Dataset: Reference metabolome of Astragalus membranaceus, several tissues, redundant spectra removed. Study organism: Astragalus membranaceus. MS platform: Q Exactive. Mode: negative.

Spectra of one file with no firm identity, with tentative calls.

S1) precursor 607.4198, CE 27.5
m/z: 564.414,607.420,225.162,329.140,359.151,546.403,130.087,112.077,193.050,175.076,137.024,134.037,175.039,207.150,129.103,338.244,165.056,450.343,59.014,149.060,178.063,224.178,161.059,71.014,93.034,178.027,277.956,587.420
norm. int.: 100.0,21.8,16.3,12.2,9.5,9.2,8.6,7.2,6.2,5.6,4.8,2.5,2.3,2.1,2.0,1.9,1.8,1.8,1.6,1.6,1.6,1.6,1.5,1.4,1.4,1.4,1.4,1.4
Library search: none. Formula: undetermined. Neutral losses: HNCO to 564.414. Fragments with one fitting formula: 130.087 C6H12NO2-, 112.077 C6H10NO-.

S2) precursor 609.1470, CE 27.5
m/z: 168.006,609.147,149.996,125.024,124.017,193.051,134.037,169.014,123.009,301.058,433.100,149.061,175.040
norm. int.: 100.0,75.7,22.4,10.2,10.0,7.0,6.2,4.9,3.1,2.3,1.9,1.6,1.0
Likely formula C27H30O16 ([M-H]-, ion C27H29O16-). Confidence 0.83.
Peak assignments: 124.017 C6H4O3-•; 125.024 C6H5O3-; 168.006 C7H4O5-•; 169.014 C7H5O5-; 193.051 C10H9O4-; 609.147 C27H29O16- (precursor)

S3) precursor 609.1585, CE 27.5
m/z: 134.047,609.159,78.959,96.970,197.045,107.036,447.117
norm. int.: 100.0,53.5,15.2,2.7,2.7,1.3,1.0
Ion formula probably C21H26N10O10P-. Confidence 0.57.
Structure candidates, most likely first: COC1C(O)C(COP(=O)(O)OC2C(O)C(CO)OC2n2cnc3c(N)ncnc32)OC1n1cnc2c(N)ncnc21 as [M-H]- 0.19; COC1C(O)C(COP(=O)(O)OCC2OC(n3cnc4c(N)ncnc43)C(O)C2O)OC1n1cnc2c(N)ncnc21 as [M-H]- 0.06; dApdA, Nc1ncnc2c1ncn2C1CC(O)C(COP(=O)(O)OC2CC(n3cnc4c(N)ncnc43)OC2CO)O1 as [M+HCOO]- 0.04; COCC1OC(n2cnc3c(N)ncnc32)C(O)C1OP(=O)(O)OCC1OC(n2cnc3c(N)ncnc32)C(O)C1O as [M-H]- 0.04; COCC1OC(n2cnc3c(N)ncnc32)C(OP(=O)(O)OCC2OC(n3cnc4c(N)ncnc43)C(O)C2O)C1O as [M-H]- 0.03; something else 0.64
Peak assignments: 78.959 O3P-; 134.047 C5H4N5-; 609.159 C21H26N10O10P- (precursor)

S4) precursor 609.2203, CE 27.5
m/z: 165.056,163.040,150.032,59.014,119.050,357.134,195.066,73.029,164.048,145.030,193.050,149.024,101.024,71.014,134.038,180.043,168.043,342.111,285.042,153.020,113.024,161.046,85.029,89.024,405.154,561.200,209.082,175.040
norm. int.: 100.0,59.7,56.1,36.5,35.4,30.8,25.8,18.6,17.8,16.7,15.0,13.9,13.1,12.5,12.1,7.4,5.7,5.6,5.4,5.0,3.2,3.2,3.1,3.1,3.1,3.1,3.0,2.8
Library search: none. Formula candidates: C29H37O14- 0.42. Fragments with one fitting formula: 101.024 C4H5O3-, 73.029 C3H5O2-, 71.014 C3H3O2-, 59.014 C2H3O2-.

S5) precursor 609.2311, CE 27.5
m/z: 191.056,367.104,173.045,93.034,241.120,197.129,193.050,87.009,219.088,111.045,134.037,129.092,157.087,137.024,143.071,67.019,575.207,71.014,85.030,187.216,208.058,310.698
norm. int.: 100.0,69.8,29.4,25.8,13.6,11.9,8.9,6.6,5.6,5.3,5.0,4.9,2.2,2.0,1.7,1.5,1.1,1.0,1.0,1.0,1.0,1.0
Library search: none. Formula candidates: C28H37N2O13- 0.13. Fragments with one fitting formula: 111.045 C6H7O2-, 93.034 C6H5O-, 87.009 C3H3O3-.

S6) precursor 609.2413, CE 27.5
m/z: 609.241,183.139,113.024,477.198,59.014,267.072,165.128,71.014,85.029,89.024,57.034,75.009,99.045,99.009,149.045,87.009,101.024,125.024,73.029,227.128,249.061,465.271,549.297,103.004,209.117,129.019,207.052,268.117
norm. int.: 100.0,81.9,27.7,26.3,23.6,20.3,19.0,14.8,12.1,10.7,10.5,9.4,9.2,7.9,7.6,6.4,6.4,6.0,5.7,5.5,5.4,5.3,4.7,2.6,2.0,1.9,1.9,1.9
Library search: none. Formula candidates: C26H41O16- 0.52. Under C26H41O16-: peaks explained: 477.198 C21H33O12-, 267.072 C9H15O9-, 249.061 C9H13O8-, 183.139 C11H19O2-, 165.128 C11H17O-, 149.045 C5H9O5-, 125.024 C6H5O3-, 113.024 C5H5O3-, 101.024 C4H5O3-, 99.045 C5H7O2-, 99.009 C4H3O3-, 89.024 C3H5O3-, 87.009 C3H3O3-, 85.029 C4H5O2-, 75.009 C2H3O3-, 73.029 C3H5O2-, 71.014 C3H3O2-, 59.014 C2H3O2-, 57.034 C3H5O-.

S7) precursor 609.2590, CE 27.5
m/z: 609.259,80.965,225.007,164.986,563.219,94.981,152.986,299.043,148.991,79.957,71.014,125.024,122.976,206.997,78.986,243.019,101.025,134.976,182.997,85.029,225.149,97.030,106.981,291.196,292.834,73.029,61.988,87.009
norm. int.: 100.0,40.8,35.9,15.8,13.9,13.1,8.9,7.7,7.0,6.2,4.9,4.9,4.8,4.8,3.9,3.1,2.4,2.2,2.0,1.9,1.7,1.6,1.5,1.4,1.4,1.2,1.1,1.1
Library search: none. Formula: undetermined. Neutral losses: C2H6O to 563.219. Fragments with one fitting formula: 125.024 C6H5O3-, 101.025 C4H5O3-, 71.014 C3H3O2-.

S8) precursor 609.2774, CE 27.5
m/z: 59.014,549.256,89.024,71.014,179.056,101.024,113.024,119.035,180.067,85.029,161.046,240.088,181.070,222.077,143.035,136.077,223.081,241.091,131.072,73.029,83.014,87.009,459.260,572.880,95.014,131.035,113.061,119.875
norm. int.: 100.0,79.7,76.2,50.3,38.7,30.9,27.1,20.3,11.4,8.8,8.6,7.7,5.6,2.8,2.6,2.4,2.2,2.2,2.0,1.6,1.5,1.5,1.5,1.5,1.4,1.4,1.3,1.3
Likely formula C25H42O13 ([M+CH3COO]-, ion C27H45O15-). Confidence 0.80.
Peak assignments: 59.014 C2H3O2-; 71.014 C3H3O2-; 85.029 C4H5O2-; 89.024 C3H5O3-; 101.024 C4H5O3-; 113.024 C5H5O3-; 119.035 C4H7O4-; 161.046 C6H9O5-; 179.056 C6H11O6-; 549.256 C25H41O13- loss of C2H4O2

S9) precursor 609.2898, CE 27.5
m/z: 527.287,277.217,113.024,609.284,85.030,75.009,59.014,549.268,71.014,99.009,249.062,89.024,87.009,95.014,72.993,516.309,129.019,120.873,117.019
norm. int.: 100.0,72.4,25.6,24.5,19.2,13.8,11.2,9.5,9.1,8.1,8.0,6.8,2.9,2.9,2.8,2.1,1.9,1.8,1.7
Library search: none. Formula candidates: C31H45O12- 0.13. Fragments with one fitting formula: 113.024 C5H5O3-, 99.009 C4H3O3-, 89.024 C3H5O3-, 85.030 C4H5O2-, 75.009 C2H3O3-, 71.014 C3H3O2-, 59.014 C2H3O2-.

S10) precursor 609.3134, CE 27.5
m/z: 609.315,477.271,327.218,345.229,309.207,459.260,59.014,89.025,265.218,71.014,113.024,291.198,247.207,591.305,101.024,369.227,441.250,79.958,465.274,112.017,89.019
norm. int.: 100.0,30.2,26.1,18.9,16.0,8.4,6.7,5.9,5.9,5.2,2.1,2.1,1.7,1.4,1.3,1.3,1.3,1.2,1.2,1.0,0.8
Ion formula probably C28H49O14-. Confidence 0.64.
Peak assignments: 59.014 C2H3O2-; 71.014 C3H3O2-; 89.025 C3H5O3-; 101.024 C4H5O3-; 113.024 C5H5O3-; 247.207 C17H27O-; 265.218 C17H29O2-; 291.198 C18H27O3-; 309.207 C18H29O4-; 327.218 C18H31O5-; 345.229 C18H33O6-; 441.250 C23H37O8- loss of C5H12O6; 459.260 C23H39O9- loss of C5H10O5; 477.271 C23H41O10- loss of C5H8O4; 591.305 C28H47O13- loss of H2O; 609.315 C28H49O14- (precursor)

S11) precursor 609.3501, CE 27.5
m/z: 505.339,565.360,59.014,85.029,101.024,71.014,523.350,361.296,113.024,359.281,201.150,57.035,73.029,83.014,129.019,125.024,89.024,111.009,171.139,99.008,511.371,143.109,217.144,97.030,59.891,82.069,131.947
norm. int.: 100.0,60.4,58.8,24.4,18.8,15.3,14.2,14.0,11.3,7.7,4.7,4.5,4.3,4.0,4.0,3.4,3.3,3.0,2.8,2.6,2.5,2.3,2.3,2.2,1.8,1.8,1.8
Likely formula C29H54O13 ([M-H]-, ion C29H53O13-). Confidence 0.85.
Peak assignments: 57.035 C3H5O-; 59.014 C2H3O2-; 71.014 C3H3O2-; 73.029 C3H5O2-; 83.014 C4H3O2-; 85.029 C4H5O2-; 101.024 C4H5O3-; 113.024 C5H5O3-; 129.019 C5H5O4-; 201.150 C11H21O3-; 359.281 C20H39O5-; 361.296 C20H41O5-; 505.339 C26H49O9- loss of C3H4O4; 523.350 C26H51O10- loss of C3H2O3; 565.360 C28H53O11- loss of CO2

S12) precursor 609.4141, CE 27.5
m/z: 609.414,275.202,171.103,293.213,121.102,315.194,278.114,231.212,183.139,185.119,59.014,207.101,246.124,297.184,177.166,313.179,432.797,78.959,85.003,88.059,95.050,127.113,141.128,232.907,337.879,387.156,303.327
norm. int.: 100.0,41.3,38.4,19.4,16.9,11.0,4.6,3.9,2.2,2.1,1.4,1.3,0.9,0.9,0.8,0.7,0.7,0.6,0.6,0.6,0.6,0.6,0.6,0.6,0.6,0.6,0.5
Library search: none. Formula: undetermined. Fragments with one fitting formula: 171.103 C9H15O3-, 121.102 C9H13-.

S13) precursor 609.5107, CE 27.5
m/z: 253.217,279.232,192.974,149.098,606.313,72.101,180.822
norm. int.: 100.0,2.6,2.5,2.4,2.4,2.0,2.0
Ion formula probably C37H69O6-.
Peak assignments: 253.217 C16H29O2-

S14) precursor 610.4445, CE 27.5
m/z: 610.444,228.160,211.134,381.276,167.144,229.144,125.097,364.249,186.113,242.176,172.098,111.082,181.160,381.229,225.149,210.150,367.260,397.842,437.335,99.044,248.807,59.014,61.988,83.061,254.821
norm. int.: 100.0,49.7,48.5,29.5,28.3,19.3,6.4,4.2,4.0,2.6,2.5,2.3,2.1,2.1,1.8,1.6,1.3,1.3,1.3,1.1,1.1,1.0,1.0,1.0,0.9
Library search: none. Formula candidates: C33H60N3O7- 0.13. Fragments with one fitting formula: 172.098 C8H14NO3-, 125.097 C8H13O-.

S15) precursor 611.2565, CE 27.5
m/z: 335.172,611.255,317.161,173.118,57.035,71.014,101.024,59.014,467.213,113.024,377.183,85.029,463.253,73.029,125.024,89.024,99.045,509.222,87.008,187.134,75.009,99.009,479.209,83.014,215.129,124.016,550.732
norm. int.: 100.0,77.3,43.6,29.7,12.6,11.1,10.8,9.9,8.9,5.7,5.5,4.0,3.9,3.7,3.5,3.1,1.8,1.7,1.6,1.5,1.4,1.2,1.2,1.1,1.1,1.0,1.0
Ion formula probably C26H43O16-. Confidence 0.58.
Peak assignments: 57.035 C3H5O-; 59.014 C2H3O2-; 71.014 C3H3O2-; 85.029 C4H5O2-; 101.024 C4H5O3-; 113.024 C5H5O3-; 173.118 C9H17O3-; 317.161 C15H25O7-; 335.172 C15H27O8-; 377.183 C17H29O9-; 467.213 C20H35O12- loss of C6H8O4; 611.255 C26H43O16- (precursor)

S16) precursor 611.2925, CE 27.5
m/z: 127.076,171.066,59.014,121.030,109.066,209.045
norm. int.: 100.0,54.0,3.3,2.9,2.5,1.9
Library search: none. Formula candidates: C28H51O10S2- 0.10. Fragments with one fitting formula: 127.076 C7H11O2-.

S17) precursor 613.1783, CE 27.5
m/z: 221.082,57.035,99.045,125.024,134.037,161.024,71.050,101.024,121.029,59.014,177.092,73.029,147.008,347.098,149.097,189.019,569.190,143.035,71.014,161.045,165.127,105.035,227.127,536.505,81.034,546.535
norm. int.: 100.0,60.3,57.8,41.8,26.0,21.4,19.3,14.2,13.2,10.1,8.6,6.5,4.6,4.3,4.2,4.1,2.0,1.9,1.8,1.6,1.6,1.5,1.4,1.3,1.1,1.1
Likely formula C27H34O16 ([M-H]-, ion C27H33O16-). Confidence 0.86.
Peak assignments: 57.035 C3H5O-; 59.014 C2H3O2-; 71.050 C4H7O-; 73.029 C3H5O2-; 99.045 C5H7O2-; 101.024 C4H5O3-; 121.029 C7H5O2-; 125.024 C6H5O3-; 134.037 C8H6O2-•; 149.097 C10H13O-; 161.024 C9H5O3-; 177.092 C11H13O2-; 221.082 C12H13O4-; 347.098 C14H19O10-

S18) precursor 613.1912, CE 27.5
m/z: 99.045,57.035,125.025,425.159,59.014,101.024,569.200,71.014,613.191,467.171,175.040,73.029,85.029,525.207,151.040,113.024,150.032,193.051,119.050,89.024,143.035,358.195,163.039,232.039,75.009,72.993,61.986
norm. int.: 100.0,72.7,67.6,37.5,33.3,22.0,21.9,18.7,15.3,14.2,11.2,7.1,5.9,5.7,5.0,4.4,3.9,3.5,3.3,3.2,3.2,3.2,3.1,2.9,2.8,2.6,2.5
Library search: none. Formula: undetermined. Fragments with one fitting formula: 125.025 C6H5O3-, 101.024 C4H5O3-, 99.045 C5H7O2-, 85.029 C4H5O2-, 73.029 C3H5O2-, 71.014 C3H3O2-, 59.014 C2H3O2-, 57.035 C3H5O-.

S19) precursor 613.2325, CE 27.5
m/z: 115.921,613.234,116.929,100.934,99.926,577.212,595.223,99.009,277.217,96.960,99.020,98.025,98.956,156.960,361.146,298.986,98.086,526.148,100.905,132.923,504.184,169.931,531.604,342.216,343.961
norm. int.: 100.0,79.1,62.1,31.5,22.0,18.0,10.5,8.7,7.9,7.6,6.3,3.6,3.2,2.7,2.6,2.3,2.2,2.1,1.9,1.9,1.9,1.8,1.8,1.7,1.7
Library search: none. Formula: undetermined. Neutral losses: H2O to 595.223, 2 H2O to 577.212. Fragments with one fitting formula: 99.020 C3H3N2O2-, 99.009 C4H3O3-.
